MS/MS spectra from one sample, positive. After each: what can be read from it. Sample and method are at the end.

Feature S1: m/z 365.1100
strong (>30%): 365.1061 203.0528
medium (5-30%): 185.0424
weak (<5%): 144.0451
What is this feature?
Tentative formulas, best first: C15H17N4O7+ 0.30. RT = 32 s

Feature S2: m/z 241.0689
strong (>30%): 181.0474 [C7H10NaO4+] 241.0689 [C9H14NaO6+ (precursor)] 159.0657 [C7H11O4+]
medium (5-30%): 126.4288
weak (<5%): 95.1939
Annotation?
C9H14O6, seen as [M+Na]+; assigned to triacetin, CC(=O)OCC(COC(C)=O)OC(C)=O. Class: Glycerolipids. RT = 149 s.
Candidates for C9H14O6 [M+Na]+, with the chance of each: triacetin, CC(=O)OCC(COC(C)=O)OC(C)=O: 0.91 | not listed: 0.09

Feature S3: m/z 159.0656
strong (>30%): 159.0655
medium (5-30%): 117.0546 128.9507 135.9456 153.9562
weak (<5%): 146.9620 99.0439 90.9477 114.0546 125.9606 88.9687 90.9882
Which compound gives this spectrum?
Reads as inorganic or metal-containing ion. A better scan would help confirm this. RT = 150 s

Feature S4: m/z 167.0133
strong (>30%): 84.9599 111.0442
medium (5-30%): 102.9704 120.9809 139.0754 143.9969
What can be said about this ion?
Likely calcium adduct ion: CaC5H7N2O2+. RT = 161 s

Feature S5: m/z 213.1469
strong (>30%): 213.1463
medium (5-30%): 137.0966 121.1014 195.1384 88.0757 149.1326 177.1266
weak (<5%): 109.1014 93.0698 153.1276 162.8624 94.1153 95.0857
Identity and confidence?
Precursor loses 2 H2O to 177.1266. Low-mass fragments fit 153.1276 C10H17O+, 149.1326 C11H17+, 137.0966 C9H13O+, 121.1014 C9H13+, 109.1014 C8H13+, 95.0857 C7H11+, 93.0698 C7H9+. RT = 204 s

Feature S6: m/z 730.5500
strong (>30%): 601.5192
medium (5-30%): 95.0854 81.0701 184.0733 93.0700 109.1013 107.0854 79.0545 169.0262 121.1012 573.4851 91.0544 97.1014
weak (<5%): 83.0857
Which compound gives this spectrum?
Low-mass fragments fit 121.1012 C9H13+, 109.1013 C8H13+, 107.0854 C8H11+, 97.1014 C7H13+, 95.0854 C7H11+, 93.0700 C7H9+, 91.0544 C7H7+, 81.0701 C6H9+, 79.0545 C6H7+. RT = 313 s

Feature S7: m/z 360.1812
strong (>30%): 163.0756 [C10H11O2+] 105.0336 [C7H5O+]
Identity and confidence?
[M+NH4]+ of C20H22O5; best candidate, uncertain: Di(propylene glycol) dibenzoate, CC(COCC(C)OC(=O)c1ccccc1)OC(=O)c1ccccc1. RT = 317 s.
Candidates for C20H22O5 [M+NH4]+, with the chance of each: Di(propylene glycol) dibenzoate, CC(COCC(C)OC(=O)c1ccccc1)OC(=O)c1ccccc1: 0.62 | 2-(2-benzoyloxypropoxy)propyl benzoate, CC(COC(=O)c1ccccc1)OCC(C)OC(=O)c1ccccc1: 0.14 | 2-(1-benzoyloxypropan-2-yloxy)propyl benzoate, CC(COC(=O)c1ccccc1)OC(C)COC(=O)c1ccccc1: 0.06 | 3-(3-benzoyloxypropoxy)propyl benzoate, O=C(OCCCOCCCOC(=O)c1ccccc1)c1ccccc1: 0.04 | not listed: 0.14

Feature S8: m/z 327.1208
strong (>30%): 327.1232 [C19H19O5+ (precursor)]
medium (5-30%): 312.0991 [C18H16O5+•] 95.0161 271.0975 [C16H15O4+]
weak (<5%): 239.0691 285.1102 311.0930 [C18H15O5+] 238.1592 310.0844 259.0980 [C15H15O4+] 297.1120 [C18H17O4+] 211.1483 [C16H19+] 310.1782 77.0053
Annotation?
C19H19O5+; most likely C19H18O5 as [M+H]+. No structure assigned. RT = 325 s

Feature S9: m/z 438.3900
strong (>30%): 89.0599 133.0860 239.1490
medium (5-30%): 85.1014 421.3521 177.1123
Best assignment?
Low-mass fragments fit 89.0599 C4H9O2+, 85.1014 C6H13+. RT = 334 s

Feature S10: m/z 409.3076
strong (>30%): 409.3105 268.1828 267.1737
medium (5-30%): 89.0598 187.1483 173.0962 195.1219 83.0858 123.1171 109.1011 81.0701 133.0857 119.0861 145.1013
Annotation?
Low-mass fragments fit 145.1013 C11H13+, 123.1171 C9H15+, 119.0861 C9H11+, 109.1011 C8H13+, 89.0598 C4H9O2+, 83.0858 C6H11+, 81.0701 C6H9+. RT = 340 s

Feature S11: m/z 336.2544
strong (>30%): 336.2534 [C20H34NO3+ (precursor)] 224.1284 [C12H18NO3+]
medium (5-30%): 81.0701 [C6H9+] 90.0421 119.8513 152.1216 169.0637 87.0438 [C4H7O2+]
Which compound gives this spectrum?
Tentative composition C20H34NO3+. RT = 340 s

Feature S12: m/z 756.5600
strong (>30%): 184.0735 [C5H15NO4P+]
medium (5-30%): 86.0967 [C5H12N+] 644.4489 599.5032 [C39H67O4+] 124.9998 [C2H6O4P+]
weak (<5%): 331.2636 [C22H35O2+]
Best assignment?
C42H79NO8P+; most likely C42H78NO8P as [M+H]+. No structure assigned. Class: Glycerophospholipids. A better scan would help confirm this. RT = 345 s

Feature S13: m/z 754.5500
strong (>30%): 167.1068 [C10H15O2+] 597.4877 [C39H65O4+] 185.1173 [C10H17O3+] 111.0805 [C7H11O+] 121.1011 [C9H13+] 93.0700 [C7H9+]
medium (5-30%): 81.0702 [C6H9+] 95.0857 [C7H11+] 143.0703 [C7H11O3+] 369.2275 [C20H33O6+] 79.0545 [C6H7+] 149.0964 [C10H13O+] 169.0267 109.1013 [C8H13+]
What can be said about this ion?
Tentative composition C42H76NO10+. RT = 347 s.
Candidates for C42H72O10 [M+NH4]+, with the chance of each: CCC(C(=O)O)C1CCC(C)C(C(C)C(O)C(C)C(=O)C(CC)C2OC3(CCCC4(CCC(C)(C5CCC(O)(CC)C(C)O5)O4)O3)C(C)CC2C)O1: 0.21 | CCCCCC(OC(C)O)C1(C)CCC2(CC=CC3(OC(C(CC)C(=O)C(C)C(O)C(C)C4OC(C(CC)C(=O)O)CCC4C)C(C)CC3C)O2)O1: 0.03 | not listed: 0.76

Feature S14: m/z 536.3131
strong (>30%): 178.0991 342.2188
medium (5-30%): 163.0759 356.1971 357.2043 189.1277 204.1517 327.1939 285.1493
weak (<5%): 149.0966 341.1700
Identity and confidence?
Tentative formulas, best first: C31H42N3O5+ 0.27. RT = 351 s

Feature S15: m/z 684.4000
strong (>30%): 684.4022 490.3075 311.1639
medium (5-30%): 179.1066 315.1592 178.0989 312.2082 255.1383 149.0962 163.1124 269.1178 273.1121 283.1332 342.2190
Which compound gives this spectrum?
Low-mass fragments fit 163.1124 C11H15O+. RT = 375 s

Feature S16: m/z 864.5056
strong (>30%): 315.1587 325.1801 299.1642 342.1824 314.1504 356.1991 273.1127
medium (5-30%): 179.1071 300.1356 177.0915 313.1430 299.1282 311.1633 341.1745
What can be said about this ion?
Unassigned. RT = 426 s

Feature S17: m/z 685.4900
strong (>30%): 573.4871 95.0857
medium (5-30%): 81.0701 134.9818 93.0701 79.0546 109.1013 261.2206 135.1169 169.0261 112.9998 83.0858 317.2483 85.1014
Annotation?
Tentative formulas, best first: C38H69O10+ 0.72. The first would be C38H68O10 as [M+H]+. Assuming C38H69O10+: assigned ions: 573.4871 C37H65O4+, 317.2483 C21H33O2+, 261.2206 C18H29O+, 135.1169 C10H15+, 109.1013 C8H13+, 95.0857 C7H11+, 93.0701 C7H9+, 85.1014 C6H13+, 83.0858 C6H11+, 81.0701 C6H9+, 79.0546 C6H7+. RT = 461 s

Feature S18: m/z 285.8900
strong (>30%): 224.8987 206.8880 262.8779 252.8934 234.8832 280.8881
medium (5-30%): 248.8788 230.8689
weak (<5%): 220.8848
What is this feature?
Reads as inorganic or metal-containing ion. RT = 468 s

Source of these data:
Species: Cucumis melo
Mass spectrometer: Q Exactive
Study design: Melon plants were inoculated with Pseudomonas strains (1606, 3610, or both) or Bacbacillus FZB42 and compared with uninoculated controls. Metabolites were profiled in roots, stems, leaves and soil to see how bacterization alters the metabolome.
Material: root
Treatment: Bacillus FZB42
Project: bacterized plants
